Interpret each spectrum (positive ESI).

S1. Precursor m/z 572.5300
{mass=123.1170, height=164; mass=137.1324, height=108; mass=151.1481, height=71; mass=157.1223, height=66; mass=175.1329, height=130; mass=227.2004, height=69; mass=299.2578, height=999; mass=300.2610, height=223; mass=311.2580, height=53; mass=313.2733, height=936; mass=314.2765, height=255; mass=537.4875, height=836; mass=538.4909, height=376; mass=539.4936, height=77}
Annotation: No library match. No formula scored well. By mass alone: 137.1324 C10H17+, 123.1170 C9H15+. RT = 59.1 min

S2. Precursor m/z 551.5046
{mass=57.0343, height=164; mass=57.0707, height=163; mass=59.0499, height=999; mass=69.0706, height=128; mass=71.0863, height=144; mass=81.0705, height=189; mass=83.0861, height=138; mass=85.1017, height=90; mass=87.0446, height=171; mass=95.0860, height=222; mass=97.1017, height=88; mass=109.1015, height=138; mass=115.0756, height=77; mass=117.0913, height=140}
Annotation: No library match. No formula scored well. By mass alone: 117.0913 C6H13O2+, 115.0756 C6H11O2+, 109.1015 C8H13+, 97.1017 C7H13+, 95.0860 C7H11+, 87.0446 C4H7O2+, 85.1017 C6H13+, 83.0861 C6H11+, 81.0705 C6H9+, 71.0863 C5H11+, 69.0706 C5H9+, 59.0499 C3H7O+, 57.0707 C4H9+, 57.0343 C3H5O+. RT = 59.1 min

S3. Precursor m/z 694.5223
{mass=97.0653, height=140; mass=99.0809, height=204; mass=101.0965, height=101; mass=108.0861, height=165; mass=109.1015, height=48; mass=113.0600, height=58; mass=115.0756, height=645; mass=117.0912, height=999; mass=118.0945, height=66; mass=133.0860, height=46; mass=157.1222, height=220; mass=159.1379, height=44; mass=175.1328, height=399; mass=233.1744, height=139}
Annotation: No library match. No formula scored well. By mass alone: 115.0756 C6H11O2+, 113.0600 C6H9O2+, 101.0965 C6H13O+, 99.0809 C6H11O+, 97.0653 C6H9O+. RT = 59.1 min

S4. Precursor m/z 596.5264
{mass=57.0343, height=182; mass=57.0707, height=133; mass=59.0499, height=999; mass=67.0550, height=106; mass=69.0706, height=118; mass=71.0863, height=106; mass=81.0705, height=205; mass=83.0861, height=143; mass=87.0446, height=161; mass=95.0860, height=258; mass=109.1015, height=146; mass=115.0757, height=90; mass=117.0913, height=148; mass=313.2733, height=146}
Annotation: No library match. No formula scored well. By mass alone: 117.0913 C6H13O2+, 115.0757 C6H11O2+, 109.1015 C8H13+, 95.0860 C7H11+, 87.0446 C4H7O2+, 83.0861 C6H11+, 81.0705 C6H9+, 71.0863 C5H11+, 69.0706 C5H9+, 67.0550 C5H7+, 59.0499 C3H7O+, 57.0707 C4H9+, 57.0343 C3H5O+. RT = 59.1 min

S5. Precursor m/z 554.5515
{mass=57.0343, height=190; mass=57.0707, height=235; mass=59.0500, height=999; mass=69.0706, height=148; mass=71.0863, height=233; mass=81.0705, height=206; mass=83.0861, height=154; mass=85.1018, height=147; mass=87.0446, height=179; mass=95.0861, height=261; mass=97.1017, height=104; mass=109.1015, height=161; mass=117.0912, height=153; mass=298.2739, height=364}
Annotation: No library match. No formula scored well. By mass alone: 109.1015 C8H13+, 97.1017 C7H13+, 95.0861 C7H11+, 87.0446 C4H7O2+, 85.1018 C6H13+, 83.0861 C6H11+, 81.0705 C6H9+, 71.0863 C5H11+, 69.0706 C5H9+, 59.0500 C3H7O+, 57.0707 C4H9+, 57.0343 C3H5O+. RT = 59.1 min

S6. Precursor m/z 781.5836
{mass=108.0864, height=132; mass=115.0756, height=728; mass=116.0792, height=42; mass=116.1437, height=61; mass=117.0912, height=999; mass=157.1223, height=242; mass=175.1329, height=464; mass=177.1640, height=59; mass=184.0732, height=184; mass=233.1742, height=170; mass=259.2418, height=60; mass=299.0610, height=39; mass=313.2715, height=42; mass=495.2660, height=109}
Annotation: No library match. No formula scored well. By mass alone: 116.1437 C7H18N+, 115.0756 C6H11O2+. RT = 59.1 min

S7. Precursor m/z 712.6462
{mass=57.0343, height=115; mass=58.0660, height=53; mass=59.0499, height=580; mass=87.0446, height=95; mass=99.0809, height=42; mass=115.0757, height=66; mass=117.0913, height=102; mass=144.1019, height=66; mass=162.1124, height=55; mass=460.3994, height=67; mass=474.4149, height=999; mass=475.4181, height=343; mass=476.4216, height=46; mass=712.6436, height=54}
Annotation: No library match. No formula scored well. By mass alone: 117.0913 C6H13O2+, 115.0757 C6H11O2+, 87.0446 C4H7O2+, 59.0499 C3H7O+, 58.0660 C3H8N+, 57.0343 C3H5O+. RT = 59.1 min

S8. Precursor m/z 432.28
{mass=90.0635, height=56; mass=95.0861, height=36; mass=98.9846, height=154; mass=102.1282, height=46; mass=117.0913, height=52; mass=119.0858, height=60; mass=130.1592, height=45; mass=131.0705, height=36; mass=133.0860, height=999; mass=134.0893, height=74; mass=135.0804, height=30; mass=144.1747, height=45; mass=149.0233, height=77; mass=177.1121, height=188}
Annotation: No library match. No formula scored well. By mass alone: 119.0858 C9H11+, 117.0913 C6H13O2+. RT = 59.1 min

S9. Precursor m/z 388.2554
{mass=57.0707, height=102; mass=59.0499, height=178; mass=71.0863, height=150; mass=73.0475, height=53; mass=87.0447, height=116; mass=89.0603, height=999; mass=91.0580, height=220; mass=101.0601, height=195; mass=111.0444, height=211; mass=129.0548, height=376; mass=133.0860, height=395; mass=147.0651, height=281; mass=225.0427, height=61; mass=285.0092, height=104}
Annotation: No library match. No formula scored well. By mass alone: 111.0444 C6H7O2+, 101.0601 C5H9O2+, 89.0603 C4H9O2+, 87.0447 C4H7O2+, 71.0863 C5H11+, 59.0499 C3H7O+, 57.0707 C4H9+. RT = 59.1 min

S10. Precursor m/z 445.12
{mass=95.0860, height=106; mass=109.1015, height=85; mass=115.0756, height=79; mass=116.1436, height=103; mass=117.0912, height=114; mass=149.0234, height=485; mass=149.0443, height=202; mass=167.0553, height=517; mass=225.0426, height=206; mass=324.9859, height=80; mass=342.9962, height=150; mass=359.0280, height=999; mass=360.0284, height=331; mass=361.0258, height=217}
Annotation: Likely siloxane background ion. (p = 0.95). RT = 59.1 min

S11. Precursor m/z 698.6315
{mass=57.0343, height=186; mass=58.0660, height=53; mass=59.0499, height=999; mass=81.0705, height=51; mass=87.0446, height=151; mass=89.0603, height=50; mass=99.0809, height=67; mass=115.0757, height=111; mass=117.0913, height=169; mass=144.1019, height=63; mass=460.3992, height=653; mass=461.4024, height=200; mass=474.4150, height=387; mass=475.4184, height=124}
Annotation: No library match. No formula scored well. By mass alone: 117.0913 C6H13O2+, 115.0757 C6H11O2+, 99.0809 C6H11O+, 87.0446 C4H7O2+, 81.0705 C6H9+, 59.0499 C3H7O+, 58.0660 C3H8N+, 57.0343 C3H5O+. RT = 59.2 min

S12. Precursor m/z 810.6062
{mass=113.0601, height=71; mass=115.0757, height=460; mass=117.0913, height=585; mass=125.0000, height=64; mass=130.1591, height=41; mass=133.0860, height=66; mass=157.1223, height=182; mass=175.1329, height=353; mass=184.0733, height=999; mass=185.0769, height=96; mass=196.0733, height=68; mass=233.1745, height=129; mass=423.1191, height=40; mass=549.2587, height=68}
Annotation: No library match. No formula scored well. By mass alone: 117.0913 C6H13O2+, 115.0757 C6H11O2+, 113.0601 C6H9O2+. RT = 59.2 min

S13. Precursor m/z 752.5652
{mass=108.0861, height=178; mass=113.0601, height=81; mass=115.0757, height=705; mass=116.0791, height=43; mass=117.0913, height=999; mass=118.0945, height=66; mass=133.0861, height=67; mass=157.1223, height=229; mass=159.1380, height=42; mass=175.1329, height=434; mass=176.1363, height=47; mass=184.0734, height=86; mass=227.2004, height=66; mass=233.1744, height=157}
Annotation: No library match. No formula scored well. By mass alone: 117.0913 C6H13O2+, 115.0757 C6H11O2+, 113.0601 C6H9O2+. RT = 59.2 min

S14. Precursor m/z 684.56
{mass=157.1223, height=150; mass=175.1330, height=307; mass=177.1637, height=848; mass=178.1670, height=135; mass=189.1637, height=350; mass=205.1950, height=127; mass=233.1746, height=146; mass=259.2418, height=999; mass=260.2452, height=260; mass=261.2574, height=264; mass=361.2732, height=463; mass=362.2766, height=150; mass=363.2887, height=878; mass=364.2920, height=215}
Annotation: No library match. No formula scored well. RT = 59.2 min

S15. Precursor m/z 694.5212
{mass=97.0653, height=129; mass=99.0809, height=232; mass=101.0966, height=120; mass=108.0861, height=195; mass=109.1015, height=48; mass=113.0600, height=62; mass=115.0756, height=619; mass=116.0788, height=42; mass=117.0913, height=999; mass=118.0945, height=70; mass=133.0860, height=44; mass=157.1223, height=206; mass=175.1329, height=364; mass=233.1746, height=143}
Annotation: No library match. No formula scored well. By mass alone: 117.0913 C6H13O2+, 115.0756 C6H11O2+, 113.0600 C6H9O2+, 101.0966 C6H13O+, 99.0809 C6H11O+, 97.0653 C6H9O+. RT = 59.3 min

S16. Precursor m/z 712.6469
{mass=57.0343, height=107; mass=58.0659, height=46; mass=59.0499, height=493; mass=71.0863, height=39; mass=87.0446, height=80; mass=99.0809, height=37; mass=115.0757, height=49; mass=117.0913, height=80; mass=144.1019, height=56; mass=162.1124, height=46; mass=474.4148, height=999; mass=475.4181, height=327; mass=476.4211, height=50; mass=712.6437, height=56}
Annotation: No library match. No formula scored well. By mass alone: 117.0913 C6H13O2+, 87.0446 C4H7O2+, 59.0499 C3H7O+, 57.0343 C3H5O+. RT = 59.3 min

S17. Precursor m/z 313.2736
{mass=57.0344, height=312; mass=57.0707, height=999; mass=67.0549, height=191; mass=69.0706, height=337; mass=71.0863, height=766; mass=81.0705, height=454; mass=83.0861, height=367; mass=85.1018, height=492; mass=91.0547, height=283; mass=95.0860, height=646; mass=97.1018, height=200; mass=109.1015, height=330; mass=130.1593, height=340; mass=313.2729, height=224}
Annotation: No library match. No formula scored well. By mass alone: 109.1015 C8H13+, 97.1018 C7H13+, 95.0860 C7H11+, 91.0547 C7H7+, 85.1018 C6H13+, 83.0861 C6H11+, 81.0705 C6H9+, 71.0863 C5H11+, 69.0706 C5H9+, 67.0549 C5H7+, 57.0707 C4H9+, 57.0344 C3H5O+. RT = 59.3 min

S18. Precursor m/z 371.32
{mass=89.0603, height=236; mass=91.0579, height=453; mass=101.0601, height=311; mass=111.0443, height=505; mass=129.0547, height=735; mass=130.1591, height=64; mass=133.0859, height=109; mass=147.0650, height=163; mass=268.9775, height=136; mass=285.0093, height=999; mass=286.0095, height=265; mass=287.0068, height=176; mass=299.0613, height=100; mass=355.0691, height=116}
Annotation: Likely siloxane background ion. (p = 0.95). RT = 59.3 min

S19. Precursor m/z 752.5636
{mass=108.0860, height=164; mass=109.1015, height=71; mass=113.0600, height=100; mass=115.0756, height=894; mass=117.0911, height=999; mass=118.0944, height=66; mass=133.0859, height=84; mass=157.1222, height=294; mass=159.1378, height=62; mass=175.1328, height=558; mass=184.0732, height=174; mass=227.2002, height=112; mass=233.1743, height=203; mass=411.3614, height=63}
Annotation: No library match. No formula scored well. By mass alone: 115.0756 C6H11O2+, 113.0600 C6H9O2+, 109.1015 C8H13+. RT = 59.4 min

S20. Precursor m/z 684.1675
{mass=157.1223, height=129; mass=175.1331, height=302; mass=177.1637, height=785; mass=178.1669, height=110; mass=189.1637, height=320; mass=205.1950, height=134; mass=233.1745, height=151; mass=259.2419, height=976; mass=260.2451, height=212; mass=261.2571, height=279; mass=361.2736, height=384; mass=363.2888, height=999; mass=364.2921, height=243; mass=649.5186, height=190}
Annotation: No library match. No formula scored well. RT = 59.4 min

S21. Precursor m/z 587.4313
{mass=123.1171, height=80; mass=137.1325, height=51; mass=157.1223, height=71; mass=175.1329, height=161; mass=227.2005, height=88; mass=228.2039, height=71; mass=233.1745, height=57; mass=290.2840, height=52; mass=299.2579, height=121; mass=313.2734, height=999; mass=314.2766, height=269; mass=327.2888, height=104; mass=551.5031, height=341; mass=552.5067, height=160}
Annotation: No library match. No formula scored well. By mass alone: 137.1325 C10H17+, 123.1171 C9H15+. RT = 59.4 min

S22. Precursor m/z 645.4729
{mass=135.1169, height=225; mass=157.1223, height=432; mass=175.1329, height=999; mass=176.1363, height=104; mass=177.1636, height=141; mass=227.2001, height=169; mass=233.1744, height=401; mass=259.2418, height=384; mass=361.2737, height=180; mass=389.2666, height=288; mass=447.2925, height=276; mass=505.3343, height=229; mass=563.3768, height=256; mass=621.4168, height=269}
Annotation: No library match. No formula scored well. By mass alone: 135.1169 C10H15+. RT = 59.4 min

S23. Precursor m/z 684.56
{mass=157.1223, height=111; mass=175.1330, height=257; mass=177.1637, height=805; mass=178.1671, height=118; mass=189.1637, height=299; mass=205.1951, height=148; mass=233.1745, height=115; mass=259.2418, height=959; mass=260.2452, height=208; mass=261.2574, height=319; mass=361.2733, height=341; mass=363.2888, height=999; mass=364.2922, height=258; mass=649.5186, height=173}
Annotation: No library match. No formula scored well. RT = 59.4 min

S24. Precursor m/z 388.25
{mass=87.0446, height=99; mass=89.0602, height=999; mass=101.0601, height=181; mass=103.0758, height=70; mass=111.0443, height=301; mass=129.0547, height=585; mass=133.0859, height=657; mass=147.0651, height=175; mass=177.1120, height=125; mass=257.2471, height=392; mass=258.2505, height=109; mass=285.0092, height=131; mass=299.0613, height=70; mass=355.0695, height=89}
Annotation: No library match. No formula scored well. By mass alone: 111.0443 C6H7O2+, 103.0758 C5H11O2+, 101.0601 C5H9O2+, 89.0602 C4H9O2+, 87.0446 C4H7O2+. RT = 59.4 min

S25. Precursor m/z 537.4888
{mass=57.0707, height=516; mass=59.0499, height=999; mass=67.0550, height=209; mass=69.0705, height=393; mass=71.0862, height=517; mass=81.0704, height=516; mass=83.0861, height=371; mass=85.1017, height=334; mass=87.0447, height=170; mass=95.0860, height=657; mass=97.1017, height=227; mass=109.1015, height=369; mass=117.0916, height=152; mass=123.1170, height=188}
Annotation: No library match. No formula scored well. By mass alone: 123.1170 C9H15+, 117.0916 C6H13O2+, 109.1015 C8H13+, 97.1017 C7H13+, 95.0860 C7H11+, 87.0447 C4H7O2+, 85.1017 C6H13+, 83.0861 C6H11+, 81.0704 C6H9+, 71.0862 C5H11+, 69.0705 C5H9+, 67.0550 C5H7+, 59.0499 C3H7O+, 57.0707 C4H9+. RT = 59.5 min

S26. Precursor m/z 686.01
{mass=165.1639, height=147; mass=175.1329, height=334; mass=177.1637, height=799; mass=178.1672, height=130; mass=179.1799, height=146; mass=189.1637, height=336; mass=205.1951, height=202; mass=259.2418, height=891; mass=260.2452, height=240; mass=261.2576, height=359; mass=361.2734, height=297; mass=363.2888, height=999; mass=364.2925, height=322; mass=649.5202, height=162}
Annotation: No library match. No formula scored well. By mass alone: 165.1639 C12H21+. RT = 59.5 min

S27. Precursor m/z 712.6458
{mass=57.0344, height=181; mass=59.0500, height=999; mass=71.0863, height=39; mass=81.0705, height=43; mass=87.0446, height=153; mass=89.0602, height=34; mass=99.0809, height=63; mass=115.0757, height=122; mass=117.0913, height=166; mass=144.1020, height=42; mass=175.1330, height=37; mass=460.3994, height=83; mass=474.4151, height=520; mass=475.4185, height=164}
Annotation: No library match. No formula scored well. By mass alone: 117.0913 C6H13O2+, 115.0757 C6H11O2+, 99.0809 C6H11O+, 87.0446 C4H7O2+, 59.0500 C3H7O+, 57.0344 C3H5O+. RT = 59.5 min

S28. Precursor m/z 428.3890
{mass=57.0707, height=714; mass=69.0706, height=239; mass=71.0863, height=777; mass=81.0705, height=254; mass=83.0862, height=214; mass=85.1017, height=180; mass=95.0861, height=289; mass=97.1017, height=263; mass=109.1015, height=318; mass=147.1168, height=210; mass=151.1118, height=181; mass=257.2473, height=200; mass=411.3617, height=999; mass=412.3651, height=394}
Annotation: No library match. No formula scored well. By mass alone: 147.1168 C11H15+, 109.1015 C8H13+, 97.1017 C7H13+, 95.0861 C7H11+, 85.1017 C6H13+, 83.0862 C6H11+, 81.0705 C6H9+, 71.0863 C5H11+, 69.0706 C5H9+, 57.0707 C4H9+. RT = 59.5 min

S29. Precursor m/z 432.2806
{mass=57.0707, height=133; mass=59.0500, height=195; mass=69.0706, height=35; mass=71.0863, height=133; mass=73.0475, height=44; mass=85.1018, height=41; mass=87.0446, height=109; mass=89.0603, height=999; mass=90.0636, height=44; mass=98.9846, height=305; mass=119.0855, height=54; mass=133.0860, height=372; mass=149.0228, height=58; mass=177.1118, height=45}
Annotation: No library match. No formula scored well. By mass alone: 119.0855 C9H11+, 89.0603 C4H9O2+, 87.0446 C4H7O2+, 71.0863 C5H11+, 59.0500 C3H7O+, 57.0707 C4H9+. RT = 59.5 min

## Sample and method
Organism or sample type: Theonella swinhoei
Instrument: Q Exactive
Study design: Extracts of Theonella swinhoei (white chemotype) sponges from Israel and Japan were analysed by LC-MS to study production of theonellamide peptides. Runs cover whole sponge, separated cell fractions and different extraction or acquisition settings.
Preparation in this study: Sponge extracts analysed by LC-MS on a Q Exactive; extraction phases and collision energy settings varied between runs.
Title: Theonella swinhoei (white chemotype)
MassIVE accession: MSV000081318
